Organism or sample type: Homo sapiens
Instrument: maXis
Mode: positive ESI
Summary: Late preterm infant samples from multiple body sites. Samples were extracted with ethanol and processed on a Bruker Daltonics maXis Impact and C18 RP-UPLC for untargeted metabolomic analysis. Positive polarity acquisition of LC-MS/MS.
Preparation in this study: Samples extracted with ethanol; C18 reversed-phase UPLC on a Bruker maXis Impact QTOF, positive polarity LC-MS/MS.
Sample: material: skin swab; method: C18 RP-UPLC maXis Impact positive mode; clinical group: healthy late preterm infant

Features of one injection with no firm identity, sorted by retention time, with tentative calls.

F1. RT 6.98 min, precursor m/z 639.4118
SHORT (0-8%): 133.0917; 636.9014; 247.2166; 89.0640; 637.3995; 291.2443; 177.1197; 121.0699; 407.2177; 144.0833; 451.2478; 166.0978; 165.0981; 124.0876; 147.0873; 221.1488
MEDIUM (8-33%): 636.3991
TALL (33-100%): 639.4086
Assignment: Best ion formula, uncertain: C33H60NaO10+. This scan alone may not settle the call.

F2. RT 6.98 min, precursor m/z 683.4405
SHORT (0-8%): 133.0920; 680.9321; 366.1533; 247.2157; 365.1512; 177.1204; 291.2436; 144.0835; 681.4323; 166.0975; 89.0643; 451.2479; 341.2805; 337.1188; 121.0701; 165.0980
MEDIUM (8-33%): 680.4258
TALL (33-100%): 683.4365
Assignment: Best ion formula, uncertain: C35H64NaO11+. This scan alone may not settle the call.

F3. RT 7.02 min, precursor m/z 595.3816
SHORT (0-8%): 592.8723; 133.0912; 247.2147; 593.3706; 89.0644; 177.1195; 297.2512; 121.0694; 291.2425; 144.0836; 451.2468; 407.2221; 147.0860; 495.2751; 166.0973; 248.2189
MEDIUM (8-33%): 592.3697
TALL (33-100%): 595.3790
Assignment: Best ion formula, uncertain: C31H56NaO9+. This scan alone may not settle the call.

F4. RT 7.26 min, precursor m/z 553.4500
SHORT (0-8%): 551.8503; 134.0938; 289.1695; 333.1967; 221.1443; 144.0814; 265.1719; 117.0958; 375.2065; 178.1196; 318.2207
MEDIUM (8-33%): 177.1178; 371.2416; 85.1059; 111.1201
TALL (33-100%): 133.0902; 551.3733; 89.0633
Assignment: Best ion formula, uncertain: C28H61N2O8+. Another ion of the same compound would help confirm this. Some main peaks are unassigned, so the spectrum may be mixed.

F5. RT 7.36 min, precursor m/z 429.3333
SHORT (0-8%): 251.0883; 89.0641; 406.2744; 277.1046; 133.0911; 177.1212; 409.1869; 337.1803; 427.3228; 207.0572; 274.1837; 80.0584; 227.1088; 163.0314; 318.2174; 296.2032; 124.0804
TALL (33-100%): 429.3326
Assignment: Best ion formula, uncertain: C23H45N2O5+. Another ion of the same compound would help confirm this.

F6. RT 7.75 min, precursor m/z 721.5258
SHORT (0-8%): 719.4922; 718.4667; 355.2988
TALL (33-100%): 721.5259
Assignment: Best ion formula, uncertain: C40H74NaO9+. Another ion of the same compound would help confirm this.

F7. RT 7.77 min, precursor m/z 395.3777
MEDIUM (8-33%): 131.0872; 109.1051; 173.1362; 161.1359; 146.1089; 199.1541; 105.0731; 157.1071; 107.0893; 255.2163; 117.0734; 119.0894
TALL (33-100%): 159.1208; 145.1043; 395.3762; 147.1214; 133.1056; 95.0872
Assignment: Fragments with one fitting formula: 95.0872 C7H11+.

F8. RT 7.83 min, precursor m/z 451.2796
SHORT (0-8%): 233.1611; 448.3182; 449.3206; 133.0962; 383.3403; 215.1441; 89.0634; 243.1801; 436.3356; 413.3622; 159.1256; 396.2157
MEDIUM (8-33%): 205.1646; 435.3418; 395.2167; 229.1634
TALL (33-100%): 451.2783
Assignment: Best ion formula, uncertain: C27H40NaO4+. Another ion of the same compound would help confirm this.

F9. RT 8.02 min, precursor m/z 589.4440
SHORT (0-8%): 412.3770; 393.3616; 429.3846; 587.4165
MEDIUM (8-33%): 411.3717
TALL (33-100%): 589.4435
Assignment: Tentative formulas, best first: C31H61N2O8+, score 0.25.

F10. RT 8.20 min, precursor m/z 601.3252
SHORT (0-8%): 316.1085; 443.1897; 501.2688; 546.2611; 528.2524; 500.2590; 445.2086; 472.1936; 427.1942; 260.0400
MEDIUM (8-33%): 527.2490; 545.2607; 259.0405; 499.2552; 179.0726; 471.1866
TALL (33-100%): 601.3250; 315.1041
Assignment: Tentative formulas, best first: C30H49O12+, score 0.10. Neutral losses: C4H8 to 545.2607.

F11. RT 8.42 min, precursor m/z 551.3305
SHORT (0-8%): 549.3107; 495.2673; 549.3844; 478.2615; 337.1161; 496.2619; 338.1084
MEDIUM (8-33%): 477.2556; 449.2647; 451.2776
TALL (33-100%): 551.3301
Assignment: Likely formula C33H43FN2O4 ([M+H]+, ion C33H44FN2O4+). This scan alone may not settle the call. (p = 0.71).
Peak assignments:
  337.1161 C19H17N2O4+
  477.2556 C29H34FN2O3+
  495.2673 C29H36FN2O4+
  551.3301 C33H44FN2O4+ (precursor)
Possible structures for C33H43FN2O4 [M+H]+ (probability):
  Cc1nc2c(cc(C3CCC(C)(C)CC3)n2C)c(-c2cc(F)c3c(c2C)CCCO3)c1C(OC(C)(C)C)C(=O)O 27%
  other 73%

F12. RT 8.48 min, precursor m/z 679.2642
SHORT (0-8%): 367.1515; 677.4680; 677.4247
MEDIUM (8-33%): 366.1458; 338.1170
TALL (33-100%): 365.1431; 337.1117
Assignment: Tentative formulas, best first: C33H43O15+, score 0.26.

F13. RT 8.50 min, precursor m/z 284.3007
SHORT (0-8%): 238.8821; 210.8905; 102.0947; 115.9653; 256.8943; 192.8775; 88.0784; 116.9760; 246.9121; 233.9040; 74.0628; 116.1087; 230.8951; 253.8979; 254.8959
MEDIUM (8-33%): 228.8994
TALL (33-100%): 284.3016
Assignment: Reads as inorganic or metal-containing ion. (p = 0.80)

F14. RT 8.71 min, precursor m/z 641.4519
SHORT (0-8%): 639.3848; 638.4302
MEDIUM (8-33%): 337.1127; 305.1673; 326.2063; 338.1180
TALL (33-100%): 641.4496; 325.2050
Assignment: Tentative formulas, best first: C36H66O7P+, score 0.09.

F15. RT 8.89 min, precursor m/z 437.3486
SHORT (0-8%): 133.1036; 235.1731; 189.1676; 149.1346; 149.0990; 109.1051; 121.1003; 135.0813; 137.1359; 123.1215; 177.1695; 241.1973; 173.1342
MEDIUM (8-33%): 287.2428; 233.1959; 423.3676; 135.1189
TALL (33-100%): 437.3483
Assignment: Fragments with one fitting formula: 149.1346 C11H17+, 135.1189 C10H15+.

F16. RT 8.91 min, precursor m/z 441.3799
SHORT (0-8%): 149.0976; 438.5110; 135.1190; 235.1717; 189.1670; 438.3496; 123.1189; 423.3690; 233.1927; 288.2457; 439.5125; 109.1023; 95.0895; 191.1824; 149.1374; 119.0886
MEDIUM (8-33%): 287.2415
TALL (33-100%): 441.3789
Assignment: Neutral losses: H2O to 423.3690. Fragments with one fitting formula: 123.1189 C9H15+, 109.1023 C8H13+.

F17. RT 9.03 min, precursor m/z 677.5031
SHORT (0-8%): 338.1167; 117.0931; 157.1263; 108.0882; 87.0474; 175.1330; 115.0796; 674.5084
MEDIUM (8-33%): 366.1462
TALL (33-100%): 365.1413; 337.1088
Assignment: Best ion formula, uncertain: C37H70N2NaO7+. This scan alone may not settle the call.

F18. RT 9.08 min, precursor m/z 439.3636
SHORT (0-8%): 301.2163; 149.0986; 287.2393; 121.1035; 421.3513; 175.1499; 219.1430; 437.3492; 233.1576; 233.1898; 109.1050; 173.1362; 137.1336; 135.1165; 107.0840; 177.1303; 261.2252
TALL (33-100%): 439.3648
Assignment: Neutral losses: H2O to 421.3513. Fragments with one fitting formula: 137.1336 C10H17+.

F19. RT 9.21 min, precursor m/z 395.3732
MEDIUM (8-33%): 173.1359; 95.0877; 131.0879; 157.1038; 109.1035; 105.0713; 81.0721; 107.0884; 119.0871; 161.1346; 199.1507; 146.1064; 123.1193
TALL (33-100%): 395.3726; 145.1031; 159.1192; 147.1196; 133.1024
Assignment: No confident match or formula.

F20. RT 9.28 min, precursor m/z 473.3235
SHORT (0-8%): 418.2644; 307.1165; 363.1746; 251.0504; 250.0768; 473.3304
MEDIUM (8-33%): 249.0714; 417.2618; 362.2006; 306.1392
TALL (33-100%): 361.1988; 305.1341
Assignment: Best ion formula, uncertain: C29H46O3P+. This scan alone may not settle the call. Some main peaks are unassigned, so the spectrum may be mixed.

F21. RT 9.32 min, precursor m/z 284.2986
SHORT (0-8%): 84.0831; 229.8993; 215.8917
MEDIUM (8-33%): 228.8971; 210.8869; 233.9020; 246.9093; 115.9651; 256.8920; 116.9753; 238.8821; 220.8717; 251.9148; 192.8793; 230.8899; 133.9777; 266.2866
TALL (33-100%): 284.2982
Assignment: Reads as inorganic or metal-containing ion. (p = 0.80)

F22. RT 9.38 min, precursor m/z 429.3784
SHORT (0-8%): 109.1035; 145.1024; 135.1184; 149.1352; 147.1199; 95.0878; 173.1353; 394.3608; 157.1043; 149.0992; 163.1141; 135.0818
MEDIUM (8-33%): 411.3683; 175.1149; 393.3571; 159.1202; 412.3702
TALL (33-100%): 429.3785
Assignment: The ion is C29H49O2+. This scan alone may not settle the call.

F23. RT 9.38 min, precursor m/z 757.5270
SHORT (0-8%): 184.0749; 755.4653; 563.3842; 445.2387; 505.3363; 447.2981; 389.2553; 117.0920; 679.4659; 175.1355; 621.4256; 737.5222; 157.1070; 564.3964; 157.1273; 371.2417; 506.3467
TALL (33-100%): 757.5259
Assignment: Best ion formula, uncertain: C42H75N2NaO6P+. Another ion of the same compound would help confirm this. (p = 0.87).
Peak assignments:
  117.0920 C6H13O2+
  757.5259 C42H75N2NaO6P+ (precursor)

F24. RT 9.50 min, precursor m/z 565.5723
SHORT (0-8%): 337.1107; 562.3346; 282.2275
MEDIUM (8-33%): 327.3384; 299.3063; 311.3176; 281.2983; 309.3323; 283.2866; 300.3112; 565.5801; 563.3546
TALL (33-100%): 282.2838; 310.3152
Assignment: The ion is C36H73N2O2+. This scan alone may not settle the call. Some main peaks are unassigned, so the spectrum may be mixed.

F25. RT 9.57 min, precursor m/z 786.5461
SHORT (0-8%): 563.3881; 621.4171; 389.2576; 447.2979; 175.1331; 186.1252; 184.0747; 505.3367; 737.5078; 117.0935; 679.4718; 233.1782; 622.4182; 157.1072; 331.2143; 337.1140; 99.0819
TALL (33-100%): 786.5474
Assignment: A weak lead: PC O-36:6, C44H78NO7P, [M+Na]+. Another ion of the same compound would help confirm this. (p = 0.69).
Peak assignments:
  99.0819 C6H11O+
  175.1331 C9H19O3+
  186.1252 C11H17NNa+
  786.5474 C44H78NNaO7P+ (precursor)
